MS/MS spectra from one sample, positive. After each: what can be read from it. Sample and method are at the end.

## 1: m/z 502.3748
# Major, >25%
71.086 [C5H11+], 85.101 [C6H13+], 89.060, 121.065 [C8H9O+], 133.086, 165.091 [C10H13O2+], 291.232, 359.206 [C18H31O7+], 485.348 [C27H49O7+ (loss of NH3)]
# Minor, <25%
57.070 [C4H9+], 87.044 [C4H7O2+], 93.070 [C7H9+], 147.080 [C10H11O+], 177.112, 209.117 [C12H17O3+], 247.206 [C17H27O+], 360.210, 486.351
Which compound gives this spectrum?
Tentatively CCCCCCCCCc1ccc(OCCOCCOCCOCCOCCOCCO)cc1 or a related isomer (C27H48O7, [M+NH4]+). Likely class: Benzene and substituted derivatives. Retention time: 7.1 min.
Structure candidates for C27H48O7 [M+NH4]+, most likely first: 0.21 CCCCCCC(C)(C)c1ccc(OCCOCCOCCOCCOCCOCCO)cc1 | 0.14 CCCCCCCCCc1ccc(OCCOCCOCCOCCOCCOCCO)cc1 | 0.65 something else

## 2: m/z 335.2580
# Major, >25%
67.054 [C5H7+], 81.070 [C6H9+], 93.070 [C7H9+], 95.086 [C7H11+], 335.258 [C21H35O3+ precursor]
# Minor, <25%
55.055 [C4H7+], 57.034 [C3H5O+], 69.070 [C5H9+], 79.054 [C6H7+], 83.086 [C6H11+], 91.054 [C7H7+], 107.086 [C8H11+], 109.101 [C8H13+], 121.101, 123.117 [C9H15+], 135.117 [C10H15+], 229.959, 257.081
Annotation?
A weak lead: MG 18:3, C21H36O4, [M+H-H2O]+. Retention time: 7.1 min.

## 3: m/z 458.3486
# Major, >25%
71.086 [C5H11+], 85.101 [C6H13+], 89.060, 121.065 [C8H9O+], 133.086, 165.091 [C10H13O2+], 315.180 [C16H27O6+], 441.322 [C25H45O6+ (loss of NH3)]
# Minor, <25%
57.070 [C4H9+], 69.070 [C5H9+], 93.070 [C7H9+], 95.086 [C7H11+], 147.081 [C10H11O+], 177.112, 209.117 [C12H17O3+], 247.206 [C17H27O+], 291.232, 316.184
Best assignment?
Tentatively CCCCCCCCCc1ccc(OCCOCCOCCOCCOCCO)cc1 or a related isomer (C25H44O6, [M+NH4]+). Likely class: Benzene and substituted derivatives. Retention time: 7.1 min.
Structure candidates for C25H44O6 [M+NH4]+, most likely first: 0.28 CCCCCCC(C)(C)c1ccc(OCCOCCOCCOCCOCCO)cc1 | 0.14 CCCCCCCCCc1ccc(OCCOCCOCCOCCOCCO)cc1 | 0.58 something else

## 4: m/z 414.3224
# Major, >25%
58.065, 71.086 [C5H11+], 89.060, 121.065 [C8H9O+], 161.133 [C12H17+], 165.091 [C10H13O2+], 214.108 [C10H16NO4+], 271.154 [C14H23O5+], 271.205, 312.171
# Minor, <25%
57.070 [C4H9+], 85.101 [C6H13+], 133.086, 171.149, 182.118 [C10H16NO2+], 215.111, 256.181, 272.209
What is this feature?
Ion formula C23H44NO5+; adduct and structure open. This scan alone may not settle the call. Retention time: 7.1 min.

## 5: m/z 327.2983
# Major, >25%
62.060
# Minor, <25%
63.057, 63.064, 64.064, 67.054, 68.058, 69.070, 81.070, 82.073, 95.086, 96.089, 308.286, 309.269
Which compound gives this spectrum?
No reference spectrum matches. No formula scored well. By mass alone: 95.086 C7H11+, 81.070 C6H9+, 67.054 C5H7+, 62.060 C2H8NO+. Retention time: 7.1 min.

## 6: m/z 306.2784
# Major, >25%
306.279 [C20H36NO+ precursor]
# Minor, <25%
55.055 [C4H7+], 67.054 [C5H7+], 69.070 [C5H9+], 79.054 [C6H7+], 81.070 [C6H9+], 83.086 [C6H11+], 93.070 [C7H9+], 95.086 [C7H11+], 97.101 [C7H13+], 98.060 [C5H8NO+], 99.044, 107.086 [C8H11+], 109.101 [C8H13+], 121.101, 123.117 [C9H15+], 133.101 [C10H13+], 245.226 [C18H29+ (loss of C2H7NO)]
What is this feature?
Best ion formula, uncertain: C20H36NO+. Retention time: 7.1 min.

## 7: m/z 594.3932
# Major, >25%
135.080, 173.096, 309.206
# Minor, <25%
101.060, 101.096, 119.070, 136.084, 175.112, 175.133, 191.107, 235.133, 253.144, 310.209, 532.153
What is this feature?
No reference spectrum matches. No formula scored well. By mass alone: 135.080 C9H11O+, 119.070 C5H11O3+, 101.096 C6H13O+, 101.060 C5H9O2+. Retention time: 7.1 min.

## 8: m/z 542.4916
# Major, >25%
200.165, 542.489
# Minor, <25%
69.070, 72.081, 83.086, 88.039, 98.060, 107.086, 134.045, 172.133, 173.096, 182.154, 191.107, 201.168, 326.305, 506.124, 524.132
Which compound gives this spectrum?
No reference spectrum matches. Ranked ion formulas (unconfirmed): C36H64NO2+ (score 0.25, explains 79%). By mass alone: 69.070 C5H9+. Retention time: 7.1 min.

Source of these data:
Source: Alternaria
Instrument: Q Exactive
Sample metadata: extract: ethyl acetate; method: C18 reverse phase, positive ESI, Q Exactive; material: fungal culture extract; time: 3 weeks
Data set: Chemical and Genetic Fungal Diversity
Tags: LCMS, ALTERNARIA
